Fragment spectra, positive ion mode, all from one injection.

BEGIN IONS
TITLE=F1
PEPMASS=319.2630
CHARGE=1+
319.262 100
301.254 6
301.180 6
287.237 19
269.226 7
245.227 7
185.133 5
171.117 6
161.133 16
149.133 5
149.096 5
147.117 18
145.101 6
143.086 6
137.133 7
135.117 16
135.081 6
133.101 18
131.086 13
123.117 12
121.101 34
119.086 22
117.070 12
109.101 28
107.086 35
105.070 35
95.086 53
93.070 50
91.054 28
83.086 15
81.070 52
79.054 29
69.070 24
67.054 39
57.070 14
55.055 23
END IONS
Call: Mass differences fit CH4O to 287.237. Tentatively the lipid FA 20:3;O methyl ester (C21H36O3, [M+H-H2O]+). Confidence 0.73. Elutes at 0.2 min.

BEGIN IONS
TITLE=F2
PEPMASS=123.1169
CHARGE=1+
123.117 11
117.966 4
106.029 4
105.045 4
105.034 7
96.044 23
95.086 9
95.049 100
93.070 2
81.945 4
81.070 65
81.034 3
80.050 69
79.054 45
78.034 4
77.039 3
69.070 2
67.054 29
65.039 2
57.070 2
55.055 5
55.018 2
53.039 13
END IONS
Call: Mass differences fit C3H6 to 81.070, C4H8 to 67.054. The ion is C9H15+. Elutes at 0.2 min.

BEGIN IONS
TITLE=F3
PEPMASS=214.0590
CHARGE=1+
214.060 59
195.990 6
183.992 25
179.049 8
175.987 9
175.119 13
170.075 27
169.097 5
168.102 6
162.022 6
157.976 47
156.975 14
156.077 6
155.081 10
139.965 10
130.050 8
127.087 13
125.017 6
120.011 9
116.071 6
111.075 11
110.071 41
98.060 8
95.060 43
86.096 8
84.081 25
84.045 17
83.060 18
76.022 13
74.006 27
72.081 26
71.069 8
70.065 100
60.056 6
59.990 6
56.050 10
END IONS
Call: Tentatively Citrulline, NC(=O)NCCCC(N)C(=O)O (C6H13N3O3, [M+K]+). This ion alone may not settle the call. Confidence 0.69. Elutes at 0.3 min.

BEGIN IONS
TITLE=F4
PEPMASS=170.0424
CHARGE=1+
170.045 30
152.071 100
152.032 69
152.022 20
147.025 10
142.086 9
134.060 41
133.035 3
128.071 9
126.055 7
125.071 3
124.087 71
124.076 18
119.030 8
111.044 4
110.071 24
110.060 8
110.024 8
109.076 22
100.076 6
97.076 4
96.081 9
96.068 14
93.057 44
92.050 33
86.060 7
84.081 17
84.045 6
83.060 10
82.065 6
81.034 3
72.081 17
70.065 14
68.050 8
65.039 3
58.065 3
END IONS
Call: Mass differences fit H2O to 152.032. The ion is C5H9NNaO4+. Elutes at 0.3 min.

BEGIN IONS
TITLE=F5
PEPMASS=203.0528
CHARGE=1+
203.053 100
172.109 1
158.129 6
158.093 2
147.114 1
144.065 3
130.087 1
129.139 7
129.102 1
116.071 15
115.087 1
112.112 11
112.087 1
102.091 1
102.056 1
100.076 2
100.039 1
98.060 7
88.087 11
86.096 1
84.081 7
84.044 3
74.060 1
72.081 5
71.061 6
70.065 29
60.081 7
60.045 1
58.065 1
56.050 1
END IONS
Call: Fragments with one fitting formula: 98.060 C5H8NO+, 84.044 C4H6NO+, 71.061 C3H7N2+. Elutes at 0.3 min.

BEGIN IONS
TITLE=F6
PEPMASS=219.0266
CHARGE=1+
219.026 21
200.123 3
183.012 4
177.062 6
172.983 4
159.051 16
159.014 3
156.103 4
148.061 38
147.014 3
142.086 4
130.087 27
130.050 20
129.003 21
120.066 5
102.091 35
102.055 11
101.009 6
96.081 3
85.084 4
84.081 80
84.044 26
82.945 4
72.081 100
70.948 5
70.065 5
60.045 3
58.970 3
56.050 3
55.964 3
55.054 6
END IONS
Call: Fragments with one fitting formula: 130.050 C5H8NO3+, 102.055 C4H8NO2+, 84.044 C4H6NO+. Commonly read as 84.044 (glutamate or glutamine fragment), though other structures fit. Elutes at 0.3 min.

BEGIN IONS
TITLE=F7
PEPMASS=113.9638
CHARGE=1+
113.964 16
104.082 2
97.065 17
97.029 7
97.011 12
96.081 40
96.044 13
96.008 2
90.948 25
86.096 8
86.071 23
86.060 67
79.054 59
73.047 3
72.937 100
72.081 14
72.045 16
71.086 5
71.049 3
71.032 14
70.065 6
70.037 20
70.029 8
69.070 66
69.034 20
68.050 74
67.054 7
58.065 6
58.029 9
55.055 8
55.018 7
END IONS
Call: Likely iron adduct ion: FeC2H4NO+. Confidence 0.97. Elutes at 0.2 min.

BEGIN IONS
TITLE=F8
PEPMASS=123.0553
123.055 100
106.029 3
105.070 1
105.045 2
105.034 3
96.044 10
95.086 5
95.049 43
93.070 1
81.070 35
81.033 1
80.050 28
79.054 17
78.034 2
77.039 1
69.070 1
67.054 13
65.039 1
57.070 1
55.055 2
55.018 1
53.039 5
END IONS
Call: Mass differences fit HCN to 96.044, HNCO to 80.050. The ion is C6H7N2O+. Elutes at 0.2 min.

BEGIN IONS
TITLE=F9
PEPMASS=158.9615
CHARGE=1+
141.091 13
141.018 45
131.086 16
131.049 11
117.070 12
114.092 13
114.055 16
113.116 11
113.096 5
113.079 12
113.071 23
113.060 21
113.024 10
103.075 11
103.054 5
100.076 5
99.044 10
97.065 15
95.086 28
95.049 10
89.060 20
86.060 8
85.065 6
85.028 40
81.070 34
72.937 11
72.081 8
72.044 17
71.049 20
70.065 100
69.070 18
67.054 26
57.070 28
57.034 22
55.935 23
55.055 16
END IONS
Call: Likely iron adduct ion: FeC3H5NO3+. This scan alone may not settle the call. Confidence 0.95. Elutes at 0.2 min.

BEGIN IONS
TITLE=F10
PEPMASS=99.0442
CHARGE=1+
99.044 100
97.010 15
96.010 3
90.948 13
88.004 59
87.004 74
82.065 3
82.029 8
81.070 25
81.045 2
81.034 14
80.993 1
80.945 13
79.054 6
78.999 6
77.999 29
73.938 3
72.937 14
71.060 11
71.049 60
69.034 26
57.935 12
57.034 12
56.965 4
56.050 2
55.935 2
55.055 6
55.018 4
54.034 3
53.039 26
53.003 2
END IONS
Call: Mass differences fit H2O to 81.034, CO to 71.049, CH2O to 69.034, CH2O2 to 53.039. Best ion formula, uncertain: C5H7O2+. Elutes at 0.2 min.

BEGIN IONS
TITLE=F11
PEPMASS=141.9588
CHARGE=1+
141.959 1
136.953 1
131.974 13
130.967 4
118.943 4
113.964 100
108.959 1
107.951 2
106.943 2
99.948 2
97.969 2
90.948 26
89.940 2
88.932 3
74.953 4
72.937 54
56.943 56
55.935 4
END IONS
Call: Likely inorganic or metal-containing ion. Confidence 0.80. Elutes at 0.2 min.

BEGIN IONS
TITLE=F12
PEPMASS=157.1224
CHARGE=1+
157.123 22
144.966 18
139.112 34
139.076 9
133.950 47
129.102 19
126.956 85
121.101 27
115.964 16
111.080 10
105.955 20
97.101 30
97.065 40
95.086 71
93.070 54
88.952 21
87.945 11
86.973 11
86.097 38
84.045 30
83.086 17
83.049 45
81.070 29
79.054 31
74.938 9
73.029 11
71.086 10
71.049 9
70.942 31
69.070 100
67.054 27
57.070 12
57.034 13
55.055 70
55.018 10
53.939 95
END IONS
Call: Mass differences fit H2O to 139.112, 2 H2O to 121.101, C2H4O2 to 97.101. Fragments with one fitting formula: 97.065 C6H9O+, 95.086 C7H11+, 83.049 C5H7O+, 69.070 C5H9+, 55.055 C4H7+. Elutes at 0.2 min.

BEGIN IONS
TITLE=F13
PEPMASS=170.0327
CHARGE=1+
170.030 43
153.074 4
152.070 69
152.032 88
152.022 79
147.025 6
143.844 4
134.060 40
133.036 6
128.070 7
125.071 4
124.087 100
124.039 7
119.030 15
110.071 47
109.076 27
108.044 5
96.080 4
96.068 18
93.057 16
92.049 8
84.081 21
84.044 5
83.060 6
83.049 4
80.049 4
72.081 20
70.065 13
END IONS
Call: Mass differences fit H2O to 152.022. Best ion formula, uncertain: C4H9KN3O2+. This ion alone may not settle the call. Elutes at 0.3 min.

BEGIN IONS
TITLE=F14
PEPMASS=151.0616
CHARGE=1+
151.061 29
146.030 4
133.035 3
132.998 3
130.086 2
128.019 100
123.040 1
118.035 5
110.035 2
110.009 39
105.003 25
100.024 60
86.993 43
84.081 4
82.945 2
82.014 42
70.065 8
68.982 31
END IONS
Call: The ion is C6H7N4O+. This scan alone may not settle the call. Much of the strong signal is not assigned to this ion. Elutes at 0.2 min.

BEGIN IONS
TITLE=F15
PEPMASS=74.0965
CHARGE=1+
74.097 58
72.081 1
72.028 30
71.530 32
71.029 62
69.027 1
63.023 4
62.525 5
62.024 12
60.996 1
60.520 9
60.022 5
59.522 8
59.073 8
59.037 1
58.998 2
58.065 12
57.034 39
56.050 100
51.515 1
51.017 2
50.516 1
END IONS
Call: Best ion formula, uncertain: C4H12N+. Much of the strong signal is not assigned to this ion. Elutes at 0.2 min.

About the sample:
Mass spectrometer: Q Exactive
Run type: pooled QC
Method: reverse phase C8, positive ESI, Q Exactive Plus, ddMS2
Title: Mice GIMap Large-Intestine Positive
